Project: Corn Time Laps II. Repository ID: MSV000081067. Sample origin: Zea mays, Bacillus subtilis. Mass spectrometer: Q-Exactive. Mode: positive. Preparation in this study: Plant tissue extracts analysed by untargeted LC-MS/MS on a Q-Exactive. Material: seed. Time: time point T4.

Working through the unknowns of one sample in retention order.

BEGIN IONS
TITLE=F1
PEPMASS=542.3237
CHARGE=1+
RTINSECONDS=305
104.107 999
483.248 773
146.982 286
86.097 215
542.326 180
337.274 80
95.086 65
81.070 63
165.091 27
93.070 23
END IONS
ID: Likely formula C26H50NO7P ([M+Na]+, ion C26H50NNaO7P+). Estimated probability 0.95.
Peaks: m/z 81.070 C6H9+; m/z 86.097 C5H12N+; m/z 95.086 C7H11+; m/z 104.107 C5H14NO+; m/z 146.982 C2H5NaO4P+; m/z 337.274 C21H37O3+; m/z 483.248 C23H41NaO7P+; m/z 542.326 C26H50NNaO7P+ precursor

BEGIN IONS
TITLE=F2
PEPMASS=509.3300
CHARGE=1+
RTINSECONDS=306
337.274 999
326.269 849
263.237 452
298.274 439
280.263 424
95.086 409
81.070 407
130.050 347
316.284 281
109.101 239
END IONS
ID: Fragments with one fitting formula: 130.050 C5H8NO3+, 109.101 C8H13+, 95.086 C7H11+, 81.070 C6H9+. No confident formula. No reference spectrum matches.

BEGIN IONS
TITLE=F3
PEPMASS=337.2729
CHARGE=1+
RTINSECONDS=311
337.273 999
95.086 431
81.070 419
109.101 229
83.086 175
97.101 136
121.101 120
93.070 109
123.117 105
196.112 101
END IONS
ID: A weak lead: MG 18:2, C21H38O4, [M+H-H2O]+. Estimated probability 0.58.
Peaks: m/z 81.070 C6H9+; m/z 83.086 C6H11+; m/z 93.070 C7H9+; m/z 95.086 C7H11+; m/z 97.101 C7H13+; m/z 109.101 C8H13+; m/z 121.101 C9H13+; m/z 123.117 C9H15+; m/z 337.273 C21H37O3+ precursor

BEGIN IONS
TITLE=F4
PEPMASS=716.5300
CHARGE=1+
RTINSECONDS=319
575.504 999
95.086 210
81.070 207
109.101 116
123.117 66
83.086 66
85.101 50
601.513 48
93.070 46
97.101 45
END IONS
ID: Ranked ion formulas (unconfirmed): C39H74NO10+ (score 0.80, explains 96%). If C39H74NO10+: fragment formulas: 575.504 C37H67O4+, 123.117 C9H15+, 109.101 C8H13+, 97.101 C7H13+, 95.086 C7H11+, 93.070 C7H9+, 85.101 C6H13+, 83.086 C6H11+, 81.070 C6H9+. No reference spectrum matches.

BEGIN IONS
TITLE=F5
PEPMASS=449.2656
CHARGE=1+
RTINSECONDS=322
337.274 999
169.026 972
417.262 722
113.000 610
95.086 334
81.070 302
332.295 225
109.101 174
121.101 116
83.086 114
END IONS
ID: Likely formula C22H41O7P ([M+H]+, ion C22H42O7P+). Estimated probability 0.82.
Peaks: m/z 81.070 C6H9+; m/z 83.086 C6H11+; m/z 95.086 C7H11+; m/z 109.101 C8H13+; m/z 113.000 CH6O4P+; m/z 121.101 C9H13+; m/z 169.026 C4H10O5P+; m/z 337.274 C21H37O3+
Ranked candidates for C22H41O7P [M+H]+: CCCCCC=CCC=CCCCCCCCC(=O)OCC(O)COP(=O)(O)OC 0.46; CCCCCC=CCC=CCCCCCCCC(=O)OC(CO)COP(=O)(O)OC (in silico) 0.06; other 0.48

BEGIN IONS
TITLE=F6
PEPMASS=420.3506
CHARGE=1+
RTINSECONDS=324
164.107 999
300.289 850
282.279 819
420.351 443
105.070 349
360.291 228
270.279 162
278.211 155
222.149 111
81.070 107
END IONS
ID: Best ion formula, uncertain: C23H50NO3S+. Estimated probability 0.51.
Peaks: m/z 81.070 C6H9+; m/z 105.070 C8H9+; m/z 270.279 C17H36NO+; m/z 282.279 C18H36NO+; m/z 300.289 C18H38NO2+; m/z 420.351 C23H50NO3S+ precursor

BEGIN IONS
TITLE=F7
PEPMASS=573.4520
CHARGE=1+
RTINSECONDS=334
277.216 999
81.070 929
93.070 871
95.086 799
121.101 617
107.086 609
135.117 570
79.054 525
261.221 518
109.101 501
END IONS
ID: Ion formula C36H61O5+; adduct and structure open. A better scan would help confirm this. Estimated probability 0.92.
Peaks: m/z 79.054 C6H7+; m/z 81.070 C6H9+; m/z 93.070 C7H9+; m/z 95.086 C7H11+; m/z 107.086 C8H11+; m/z 109.101 C8H13+; m/z 121.101 C9H13+; m/z 135.117 C10H15+; m/z 261.221 C18H29O+; m/z 277.216 C18H29O2+

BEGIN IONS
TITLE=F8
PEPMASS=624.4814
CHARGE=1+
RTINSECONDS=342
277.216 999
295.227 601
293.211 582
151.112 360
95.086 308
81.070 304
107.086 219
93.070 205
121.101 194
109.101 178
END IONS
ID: Likely formula C36H62O7 ([M+NH4]+, ion C36H66NO7+). Another ion of the same compound would help confirm this. Estimated probability 0.76.
Peaks: m/z 81.070 C6H9+; m/z 93.070 C7H9+; m/z 95.086 C7H11+; m/z 107.086 C8H11+; m/z 109.101 C8H13+; m/z 121.101 C9H13+; m/z 151.112 C10H15O+; m/z 277.216 C18H29O2+; m/z 293.211 C18H29O3+; m/z 295.227 C18H31O3+
